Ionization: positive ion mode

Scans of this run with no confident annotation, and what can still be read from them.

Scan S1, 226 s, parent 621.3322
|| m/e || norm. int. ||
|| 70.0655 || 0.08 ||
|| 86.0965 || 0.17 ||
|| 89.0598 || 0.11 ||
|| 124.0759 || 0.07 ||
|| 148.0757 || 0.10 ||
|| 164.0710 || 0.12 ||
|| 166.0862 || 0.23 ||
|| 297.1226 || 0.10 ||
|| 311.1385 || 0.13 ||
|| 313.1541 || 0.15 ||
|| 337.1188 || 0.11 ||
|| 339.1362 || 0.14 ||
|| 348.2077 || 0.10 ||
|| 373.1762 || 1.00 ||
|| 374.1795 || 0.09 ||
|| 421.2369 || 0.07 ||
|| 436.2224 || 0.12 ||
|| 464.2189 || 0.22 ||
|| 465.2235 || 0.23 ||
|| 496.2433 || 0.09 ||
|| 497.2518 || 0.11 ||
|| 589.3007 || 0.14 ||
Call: Best ion formula, uncertain: C34H45N4O7+. Estimated probability 0.74.

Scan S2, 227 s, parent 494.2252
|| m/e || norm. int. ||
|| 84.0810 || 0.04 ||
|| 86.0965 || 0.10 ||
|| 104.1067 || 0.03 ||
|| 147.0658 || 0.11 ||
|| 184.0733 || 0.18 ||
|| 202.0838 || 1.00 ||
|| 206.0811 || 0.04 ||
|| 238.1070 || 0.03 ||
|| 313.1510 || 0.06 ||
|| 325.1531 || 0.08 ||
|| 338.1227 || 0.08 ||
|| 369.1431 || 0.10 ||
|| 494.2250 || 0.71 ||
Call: Best ion formula, uncertain: C25H33N3NaO6+. This ion alone may not settle the call. Estimated probability 0.81.

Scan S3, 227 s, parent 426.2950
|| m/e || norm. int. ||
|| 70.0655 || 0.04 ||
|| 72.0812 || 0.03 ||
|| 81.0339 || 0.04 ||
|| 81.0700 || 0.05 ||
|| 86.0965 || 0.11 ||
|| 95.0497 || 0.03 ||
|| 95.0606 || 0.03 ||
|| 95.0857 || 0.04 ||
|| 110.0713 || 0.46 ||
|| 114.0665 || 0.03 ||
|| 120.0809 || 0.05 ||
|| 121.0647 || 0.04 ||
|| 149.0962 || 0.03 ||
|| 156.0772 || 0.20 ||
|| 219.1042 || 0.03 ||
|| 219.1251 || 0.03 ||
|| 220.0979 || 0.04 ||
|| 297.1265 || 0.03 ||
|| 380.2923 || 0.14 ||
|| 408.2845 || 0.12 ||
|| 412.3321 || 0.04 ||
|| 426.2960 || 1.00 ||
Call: Ion C22H40N3O5+, likely [M+H]+ of C22H39N3O5; structure open. A better scan would help confirm this. Estimated probability 0.74.
Structure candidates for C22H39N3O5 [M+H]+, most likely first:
  O=C(CCCCCCCCC(O)CCCCCCO)NC(Cc1cnc[nH]1)C(=O)O (in silico), p=0.09
  O=C(CC(O)CCCCCCCCCCCCCO)NC(Cc1c[nH]cn1)C(=O)O (in silico), p=0.05
  other, p=0.86

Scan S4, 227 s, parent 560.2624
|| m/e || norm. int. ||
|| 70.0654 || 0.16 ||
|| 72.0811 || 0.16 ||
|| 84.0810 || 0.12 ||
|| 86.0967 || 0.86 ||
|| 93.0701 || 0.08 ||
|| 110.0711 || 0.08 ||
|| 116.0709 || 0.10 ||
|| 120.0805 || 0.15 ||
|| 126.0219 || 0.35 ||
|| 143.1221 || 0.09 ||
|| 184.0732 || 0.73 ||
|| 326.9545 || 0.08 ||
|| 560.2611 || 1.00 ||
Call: Fragments with one fitting formula: 120.0805 C8H10N+, 86.0967 C5H12N+, 84.0810 C5H10N+, 72.0811 C4H10N+, 70.0654 C4H8N+.

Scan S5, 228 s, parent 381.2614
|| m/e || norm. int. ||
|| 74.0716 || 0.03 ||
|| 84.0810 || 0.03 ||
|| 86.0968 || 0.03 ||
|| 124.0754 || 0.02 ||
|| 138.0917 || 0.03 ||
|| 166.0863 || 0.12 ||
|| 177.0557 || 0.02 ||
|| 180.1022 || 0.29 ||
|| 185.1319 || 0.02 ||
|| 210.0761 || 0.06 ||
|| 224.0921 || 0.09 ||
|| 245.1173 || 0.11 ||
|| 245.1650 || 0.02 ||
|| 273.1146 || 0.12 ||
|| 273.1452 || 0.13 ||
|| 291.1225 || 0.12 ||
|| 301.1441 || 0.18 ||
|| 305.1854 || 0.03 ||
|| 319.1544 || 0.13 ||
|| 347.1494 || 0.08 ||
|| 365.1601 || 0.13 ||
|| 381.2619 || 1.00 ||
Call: Fragments with one fitting formula: 138.0917 C8H12NO+, 86.0968 C5H12N+, 84.0810 C5H10N+, 74.0716 C2H8N3+.

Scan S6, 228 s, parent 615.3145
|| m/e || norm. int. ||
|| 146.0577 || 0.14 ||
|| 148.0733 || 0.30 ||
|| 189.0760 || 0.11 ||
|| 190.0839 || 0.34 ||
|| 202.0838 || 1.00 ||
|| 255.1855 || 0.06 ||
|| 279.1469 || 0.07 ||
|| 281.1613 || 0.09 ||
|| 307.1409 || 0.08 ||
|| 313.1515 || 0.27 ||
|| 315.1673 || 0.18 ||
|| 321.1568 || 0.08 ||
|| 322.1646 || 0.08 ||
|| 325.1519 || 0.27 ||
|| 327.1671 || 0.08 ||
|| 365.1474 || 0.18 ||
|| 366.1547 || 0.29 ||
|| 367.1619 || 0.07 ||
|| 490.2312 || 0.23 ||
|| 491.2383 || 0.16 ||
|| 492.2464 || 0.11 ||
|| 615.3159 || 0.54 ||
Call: Assigned ions: 202.0838 C10H13NNaO2+, 190.0839 C9H13NNaO2+, 148.0733 C7H11NNaO+. Tentatively Urobilinogen, CCC1=C(C)C(Cc2[nH]c(Cc3[nH]c(CC4NC(=O)C(C)=C4CC)c(C)c3CCC(=O)O)c(CCC(=O)O)c2C)NC1=O (C33H44N4O6, [M+Na]+). Class: Tetrapyrroles and derivatives. Estimated probability 0.64.
Structure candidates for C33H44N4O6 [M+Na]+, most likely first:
  Urobilinogen, CCC1=C(C)C(Cc2[nH]c(Cc3[nH]c(CC4NC(=O)C(C)=C4CC)c(C)c3CCC(=O)O)c(CCC(=O)O)c2C)NC1=O, p=0.64
  CCC1=C(C)C(Cc2[nH]c(Cc3[nH]c(CC4NC(=O)C(CC)=C4C)c(C)c3CCC(=O)O)c(CCC(=O)O)c2C)NC1=O, p=0.04
  other, p=0.32

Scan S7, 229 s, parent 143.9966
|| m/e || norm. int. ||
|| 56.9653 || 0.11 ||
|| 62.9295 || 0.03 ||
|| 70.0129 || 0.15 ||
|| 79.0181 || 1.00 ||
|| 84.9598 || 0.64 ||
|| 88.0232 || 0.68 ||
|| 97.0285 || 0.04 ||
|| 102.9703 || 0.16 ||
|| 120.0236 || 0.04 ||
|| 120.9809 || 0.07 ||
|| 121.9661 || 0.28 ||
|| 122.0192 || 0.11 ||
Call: Likely inorganic or metal-containing ion. A better scan would help confirm this. Estimated probability 0.78.

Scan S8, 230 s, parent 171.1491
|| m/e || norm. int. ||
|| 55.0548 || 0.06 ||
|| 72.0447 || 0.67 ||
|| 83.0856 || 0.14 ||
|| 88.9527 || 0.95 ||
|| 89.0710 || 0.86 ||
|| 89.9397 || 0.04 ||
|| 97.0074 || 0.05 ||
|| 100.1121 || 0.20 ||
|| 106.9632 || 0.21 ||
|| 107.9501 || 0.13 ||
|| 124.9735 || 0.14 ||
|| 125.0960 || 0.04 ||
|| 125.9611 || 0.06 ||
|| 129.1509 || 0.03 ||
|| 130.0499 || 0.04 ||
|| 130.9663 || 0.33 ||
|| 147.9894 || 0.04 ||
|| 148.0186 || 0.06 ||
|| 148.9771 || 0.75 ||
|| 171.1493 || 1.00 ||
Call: Ion C9H19N2O+, likely [M+H]+ of C9H18N2O; structure open.
